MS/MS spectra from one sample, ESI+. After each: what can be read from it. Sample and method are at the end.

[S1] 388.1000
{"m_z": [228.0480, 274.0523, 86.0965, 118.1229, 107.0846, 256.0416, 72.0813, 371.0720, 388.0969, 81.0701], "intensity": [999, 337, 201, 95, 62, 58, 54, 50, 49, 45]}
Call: By mass alone: 118.1229 C6H16NO+, 86.0965 C5H12N+, 72.0813 C4H10N+. Possible markers: 86.0965 (leucine or isoleucine immonium). Candidate ion formulas, none certain: C12H23NO11P+ (score 0.74, explains 84%); C15H22N3O5S2+ (score 0.17, explains 85%). Elutes at 3.8 min.

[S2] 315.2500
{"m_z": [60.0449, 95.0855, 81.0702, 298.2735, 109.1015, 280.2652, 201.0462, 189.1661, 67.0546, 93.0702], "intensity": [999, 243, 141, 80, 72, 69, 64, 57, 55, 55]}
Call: By mass alone: 109.1015 C8H13+, 95.0855 C7H11+, 93.0702 C7H9+, 81.0702 C6H9+, 67.0546 C5H7+, 60.0449 C2H6NO+. Elutes at 5.3 min.

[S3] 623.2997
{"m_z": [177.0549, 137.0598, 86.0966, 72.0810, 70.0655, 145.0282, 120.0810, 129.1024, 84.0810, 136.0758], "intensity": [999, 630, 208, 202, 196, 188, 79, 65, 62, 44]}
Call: By mass alone: 129.1024 C6H13N2O+, 120.0810 C8H10N+, 86.0966 C5H12N+, 84.0810 C5H10N+, 72.0810 C4H10N+, 70.0655 C4H8N+. Possible markers: 86.0966 (leucine or isoleucine immonium), 70.0655 (proline immonium). Candidate ion formulas, none certain: C31H47N2O9S+ (score 0.16, explains 83%). Elutes at 4.0 min.

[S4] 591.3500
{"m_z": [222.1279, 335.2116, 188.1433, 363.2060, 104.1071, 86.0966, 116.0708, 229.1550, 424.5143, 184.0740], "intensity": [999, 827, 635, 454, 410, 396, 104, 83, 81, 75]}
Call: By mass alone: 116.0708 C5H10NO2+, 104.1071 C5H14NO+, 86.0966 C5H12N+. Possible markers: 104.1071 (choline). Elutes at 6.0 min.

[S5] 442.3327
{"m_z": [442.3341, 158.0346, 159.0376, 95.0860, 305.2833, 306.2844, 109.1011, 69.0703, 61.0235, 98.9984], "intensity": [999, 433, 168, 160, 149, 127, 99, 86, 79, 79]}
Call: By mass alone: 109.1011 C8H13+, 95.0860 C7H11+, 69.0703 C5H9+. Elutes at 8.1 min.

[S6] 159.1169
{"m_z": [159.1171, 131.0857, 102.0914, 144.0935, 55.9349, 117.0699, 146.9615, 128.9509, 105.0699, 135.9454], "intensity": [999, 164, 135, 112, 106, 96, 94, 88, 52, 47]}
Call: Precursor loses C2H4 to 131.0857, C3H6 to 117.0699. Composition C12H15+; not identified further. This scan alone may not settle the call. Elutes at 4.5 min.

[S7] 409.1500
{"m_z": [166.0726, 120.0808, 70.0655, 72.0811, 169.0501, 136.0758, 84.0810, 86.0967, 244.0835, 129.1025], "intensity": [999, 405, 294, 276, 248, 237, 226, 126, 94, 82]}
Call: By mass alone: 166.0726 C6H8N5O+, 136.0758 C8H10NO+, 129.1025 C6H13N2O+, 120.0808 C8H10N+, 86.0967 C5H12N+, 84.0810 C5H10N+, 72.0811 C4H10N+, 70.0655 C4H8N+. Possible markers: 136.0758 (tyrosine immonium), 120.0808 (phenylalanine immonium), 84.0810 (lysine or pipecolate immonium). Candidate ion formulas, none certain: C13H25N6O7S+ (score 0.27, explains 86%). Elutes at 0.6 min.

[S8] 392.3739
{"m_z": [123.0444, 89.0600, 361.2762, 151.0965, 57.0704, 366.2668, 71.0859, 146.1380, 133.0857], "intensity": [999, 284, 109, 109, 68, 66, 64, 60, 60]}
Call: Ion formula probably C22H50NO4+. Elutes at 7.7 min.

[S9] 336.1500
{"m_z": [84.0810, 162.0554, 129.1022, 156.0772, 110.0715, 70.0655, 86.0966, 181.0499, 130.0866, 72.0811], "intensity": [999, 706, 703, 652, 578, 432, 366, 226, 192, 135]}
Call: By mass alone: 130.0866 C6H12NO2+, 110.0715 C5H8N3+, 86.0966 C5H12N+, 84.0810 C5H10N+, 72.0811 C4H10N+, 70.0655 C4H8N+. Possible markers: 110.0715 (histidine immonium), 86.0966 (leucine or isoleucine immonium), 84.0810 (lysine or pipecolate immonium). Elutes at 0.4 min.

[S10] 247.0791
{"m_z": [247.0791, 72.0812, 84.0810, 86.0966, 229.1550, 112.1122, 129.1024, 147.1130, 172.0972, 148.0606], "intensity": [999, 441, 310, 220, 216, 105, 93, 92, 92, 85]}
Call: By mass alone: 84.0810 C5H10N+, 72.0812 C4H10N+. Possible markers: 84.0810 (lysine or pipecolate immonium). Elutes at 0.3 min.

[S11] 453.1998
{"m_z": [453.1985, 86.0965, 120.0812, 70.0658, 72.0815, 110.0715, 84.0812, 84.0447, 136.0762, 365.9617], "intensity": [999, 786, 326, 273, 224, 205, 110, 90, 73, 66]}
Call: Ion formula probably C23H30N2NaO6+. Another ion of the same compound would help confirm this. (p = 0.85). Elutes at 3.1 min.

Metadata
Organism or sample type: Mus musculus
Instrument: Q Exactive
Study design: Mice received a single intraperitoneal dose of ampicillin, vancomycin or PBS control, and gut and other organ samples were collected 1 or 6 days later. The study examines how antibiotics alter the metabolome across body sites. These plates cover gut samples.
Extract: methanol-water (1:1)
Method: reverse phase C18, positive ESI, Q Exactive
Title: ABX 3D Mouse Plates 1-16
